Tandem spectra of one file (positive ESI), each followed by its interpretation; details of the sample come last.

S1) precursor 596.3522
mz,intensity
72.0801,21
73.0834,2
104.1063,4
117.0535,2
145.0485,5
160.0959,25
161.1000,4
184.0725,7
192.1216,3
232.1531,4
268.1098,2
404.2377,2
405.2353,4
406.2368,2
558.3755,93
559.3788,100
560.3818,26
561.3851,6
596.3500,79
By mass alone: 160.0959 C7H14NO3+, 72.0801 C4H10N+. RT = 9.5 min

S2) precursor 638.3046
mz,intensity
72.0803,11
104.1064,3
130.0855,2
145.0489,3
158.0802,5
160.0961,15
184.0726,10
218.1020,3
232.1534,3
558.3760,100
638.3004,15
By mass alone: 160.0961 C7H14NO3+, 158.0802 C7H12NO3+, 72.0803 C4H10N+. RT = 9.5 min

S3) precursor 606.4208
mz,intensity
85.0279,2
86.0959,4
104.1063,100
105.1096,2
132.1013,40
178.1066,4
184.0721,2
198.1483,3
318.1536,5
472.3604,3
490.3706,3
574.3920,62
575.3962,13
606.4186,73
Ranked ion formulas (unconfirmed): C31H60NO10+, score 0.80. If C31H60NO10+: fragments: 574.3920 C30H56NO9+, 318.1536 C14H24NO7+, 178.1066 C7H16NO4+. Precursor loses CH4O to 574.3920. RT = 9.5 min

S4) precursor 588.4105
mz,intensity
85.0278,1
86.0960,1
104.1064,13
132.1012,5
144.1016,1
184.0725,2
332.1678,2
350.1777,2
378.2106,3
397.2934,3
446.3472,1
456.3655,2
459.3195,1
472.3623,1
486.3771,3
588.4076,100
Ranked ion formulas (unconfirmed): C31H58NO9+, score 0.70. If C31H58NO9+: assigned ions: 486.3771 C27H52NO6+, 472.3623 C26H50NO6+, 456.3655 C26H50NO5+, 397.2934 C23H41O5+, 378.2106 C17H32NO8+, 332.1678 C15H26NO7+, 85.0278 C4H5O2+. Precursor loses C5H8O4 to 456.3655. RT = 9.6 min

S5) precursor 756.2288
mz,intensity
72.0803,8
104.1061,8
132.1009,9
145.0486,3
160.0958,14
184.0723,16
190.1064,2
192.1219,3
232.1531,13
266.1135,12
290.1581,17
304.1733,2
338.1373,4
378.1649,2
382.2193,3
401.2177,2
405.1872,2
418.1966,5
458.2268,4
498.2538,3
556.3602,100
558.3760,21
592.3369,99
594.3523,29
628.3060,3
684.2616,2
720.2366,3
By mass alone: 160.0958 C7H14NO3+, 132.1009 C6H14NO2+, 104.1061 C5H14NO+, 72.0803 C4H10N+. RT = 9.6 min

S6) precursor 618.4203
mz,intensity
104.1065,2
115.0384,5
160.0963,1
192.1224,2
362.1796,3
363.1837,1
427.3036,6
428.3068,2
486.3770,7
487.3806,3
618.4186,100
Precursor loses C5H8O4 to 486.3770. By mass alone: 160.0963 C7H14NO3+, 115.0384 C5H7O3+, 104.1065 C5H14NO+. RT = 9.6 min

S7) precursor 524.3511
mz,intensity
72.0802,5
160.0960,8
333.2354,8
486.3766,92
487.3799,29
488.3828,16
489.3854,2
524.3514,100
By mass alone: 160.0960 C7H14NO3+, 72.0802 C4H10N+. RT = 9.8 min

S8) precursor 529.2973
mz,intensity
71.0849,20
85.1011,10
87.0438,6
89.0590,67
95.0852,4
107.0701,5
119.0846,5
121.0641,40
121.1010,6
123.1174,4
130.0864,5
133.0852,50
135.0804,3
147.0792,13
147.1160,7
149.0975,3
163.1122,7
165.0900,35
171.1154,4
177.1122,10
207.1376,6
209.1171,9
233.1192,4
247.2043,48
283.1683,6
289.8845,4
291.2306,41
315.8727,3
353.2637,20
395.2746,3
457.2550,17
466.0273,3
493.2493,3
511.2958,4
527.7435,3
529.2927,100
Precursor loses C6H8O6 to 353.2637. By mass alone: 147.1160 C11H15+, 147.0792 C10H11O+, 133.0852 C6H13O3+, 121.1010 C9H13+, 121.0641 C8H9O+, 119.0846 C9H11+, 107.0701 C4H11O3+, 95.0852 C7H11+, 89.0590 C4H9O2+, 87.0438 C4H7O2+, 85.1011 C6H13+, 71.0849 C5H11+. RT = 9.8 min

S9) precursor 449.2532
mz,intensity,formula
81.0696,12,C6H9+
83.0854,12,C6H11+
95.0856,13,C7H11+
97.0642,12,C6H9O+
109.1011,15,C8H13+
111.0802,15,C7H11O+
119.0853,14,C9H11+
121.1011,20,C9H13+
131.0848,9,C10H11+
133.0648,23,C9H9O+
133.1009,22,C10H13+
135.1170,12,C10H15+
136.9995,12,
137.0955,15,C9H13O+
139.0755,18,C8H11O2+
145.1012,12,C11H13+
147.0806,9,C10H11O+
147.1170,12,C11H15+
149.0960,12,C10H13O+
159.1180,12,
163.1114,13,C11H15O+
185.0965,12,
189.1284,9,
237.1114,35,C13H17O4+
239.1436,11,
313.2651,12,
383.0960,15,
403.1221,40,
405.2379,14,
413.2314,15,C25H33O5+
421.1318,100,
421.2710,11,
426.1365,21,
431.2525,19,
431.9988,16,
445.1663,9,
Ion formula probably C25H37O7+. RT = 10.0 min

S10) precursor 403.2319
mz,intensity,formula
57.9837,28,
71.9481,23,
81.0696,48,C6H9+
83.8762,27,
93.0690,26,C7H9+
95.0853,73,C7H11+
106.0189,45,
109.1011,49,C8H13+
119.0854,42,C9H11+
121.1006,51,C9H13+
123.0804,57,C8H11O+
129.0178,100,C5H5O4+
133.1010,54,C10H13+
135.1171,49,C10H15+
137.0601,28,
157.0123,64,C6H5O5+
157.1012,42,C12H13+
163.1118,47,C11H15O+
175.1115,49,C12H15O+
175.1478,38,C13H19+
177.0906,27,C11H13O2+
185.0803,72,C9H13O4+
187.7949,27,
189.1645,43,
199.1480,28,C15H19+
209.1326,43,
231.1393,30,
236.0190,29,
237.1274,58,
257.1496,30,
315.1635,30,
339.1939,48,
347.7375,29,
367.2238,52,
385.1329,30,
385.2508,99,
Ion formula probably C20H35O8+. RT = 10.1 min

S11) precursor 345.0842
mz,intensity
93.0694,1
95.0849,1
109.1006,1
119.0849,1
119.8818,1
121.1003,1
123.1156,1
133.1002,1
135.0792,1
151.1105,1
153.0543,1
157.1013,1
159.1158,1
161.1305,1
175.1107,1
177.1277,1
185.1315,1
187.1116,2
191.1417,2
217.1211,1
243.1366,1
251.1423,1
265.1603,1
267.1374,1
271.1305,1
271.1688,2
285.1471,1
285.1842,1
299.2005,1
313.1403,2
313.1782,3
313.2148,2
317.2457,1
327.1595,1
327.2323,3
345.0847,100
By mass alone: 153.0543 C8H9O3+, 151.1105 C10H15O+, 133.1002 C10H13+, 121.1003 C9H13+, 119.0849 C9H11+, 109.1006 C8H13+, 95.0849 C7H11+, 93.0694 C7H9+. RT = 10.1 min

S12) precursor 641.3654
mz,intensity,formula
291.1188,3,C14H20NaO5+
315.1546,1,C17H24NaO4+
331.1863,5,C18H28NaO4+
332.1889,1,
333.1658,12,C17H26NaO5+
334.1685,2,
349.1969,6,C18H30NaO5+
350.1996,1,
385.0718,1,
522.2602,1,
523.2639,1,
584.2902,1,
585.2999,3,C31H46NaO9+
586.3043,1,
597.3714,2,C34H54NaO7+
598.3759,1,
609.2629,1,
641.3629,100,precursor
Likely formula C35H54O9 ([M+Na]+, ion C35H54NaO9+). RT = 10.3 min

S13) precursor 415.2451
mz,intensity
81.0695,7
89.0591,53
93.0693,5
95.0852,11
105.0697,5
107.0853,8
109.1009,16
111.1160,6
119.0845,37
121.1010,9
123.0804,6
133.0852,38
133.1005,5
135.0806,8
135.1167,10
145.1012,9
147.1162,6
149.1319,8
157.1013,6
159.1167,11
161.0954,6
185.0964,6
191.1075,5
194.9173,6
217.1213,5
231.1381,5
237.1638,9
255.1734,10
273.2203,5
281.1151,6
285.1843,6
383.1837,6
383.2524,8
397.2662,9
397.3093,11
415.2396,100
By mass alone: 149.1319 C11H17+, 147.1162 C11H15+, 133.1005 C10H13+, 133.0852 C6H13O3+, 121.1010 C9H13+, 119.0845 C9H11+, 111.1160 C8H15+, 109.1009 C8H13+, 107.0853 C8H11+, 105.0697 C8H9+, 95.0852 C7H11+, 93.0693 C7H9+, 89.0591 C4H9O2+, 81.0695 C6H9+. RT = 10.5 min

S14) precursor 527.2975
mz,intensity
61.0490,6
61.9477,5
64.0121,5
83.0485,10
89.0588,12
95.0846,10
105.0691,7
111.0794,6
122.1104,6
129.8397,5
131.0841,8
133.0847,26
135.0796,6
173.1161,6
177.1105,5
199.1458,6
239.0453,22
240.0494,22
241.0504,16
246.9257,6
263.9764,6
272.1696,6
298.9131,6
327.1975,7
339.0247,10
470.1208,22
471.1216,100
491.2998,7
Ion formula probably C29H44NaO7+. Another ion of the same compound would help confirm this. RT = 10.5 min

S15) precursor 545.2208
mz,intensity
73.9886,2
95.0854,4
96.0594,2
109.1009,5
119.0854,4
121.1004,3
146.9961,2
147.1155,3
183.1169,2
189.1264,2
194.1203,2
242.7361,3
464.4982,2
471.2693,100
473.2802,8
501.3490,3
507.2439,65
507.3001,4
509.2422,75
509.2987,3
Precursor loses HCl to 509.2422. By mass alone: 109.1009 C8H13+. RT = 10.5 min

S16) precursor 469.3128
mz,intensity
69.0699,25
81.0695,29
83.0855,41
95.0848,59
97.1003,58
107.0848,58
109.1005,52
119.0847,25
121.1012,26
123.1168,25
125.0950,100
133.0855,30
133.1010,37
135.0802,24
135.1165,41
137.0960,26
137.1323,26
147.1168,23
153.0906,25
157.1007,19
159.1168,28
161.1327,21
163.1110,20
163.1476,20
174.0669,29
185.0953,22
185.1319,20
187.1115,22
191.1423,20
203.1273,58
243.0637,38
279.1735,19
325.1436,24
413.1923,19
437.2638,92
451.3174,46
By mass alone: 163.1476 C12H19+, 163.1110 C11H15O+, 157.1007 C12H13+, 153.0906 C9H13O2+, 137.1323 C10H17+, 135.1165 C10H15+, 135.0802 C9H11O+, 133.1010 C10H13+, 133.0855 C6H13O3+, 125.0950 C8H13O+, 119.0847 C9H11+, 109.1005 C8H13+, 107.0848 C8H11+, 97.1003 C7H13+, 95.0848 C7H11+, 83.0855 C6H11+, 81.0695 C6H9+, 69.0699 C5H9+. RT = 10.5 min

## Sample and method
Source given for the study: environmental samples
Mass spectrometer: LTQ Orbitrap Elite
Study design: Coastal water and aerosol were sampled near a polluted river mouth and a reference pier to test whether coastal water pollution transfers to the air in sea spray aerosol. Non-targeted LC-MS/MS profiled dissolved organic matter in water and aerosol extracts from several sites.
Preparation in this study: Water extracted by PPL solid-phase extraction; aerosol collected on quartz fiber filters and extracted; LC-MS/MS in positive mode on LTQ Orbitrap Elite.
Material: seawater or river water
Extract: PPL solid-phase extraction
Method: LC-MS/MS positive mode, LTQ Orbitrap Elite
Setting: pier ocean water
Site: Imperial Beach
Latitude and longitude as deposited: 32.58 N, 117.14 W
Dataset: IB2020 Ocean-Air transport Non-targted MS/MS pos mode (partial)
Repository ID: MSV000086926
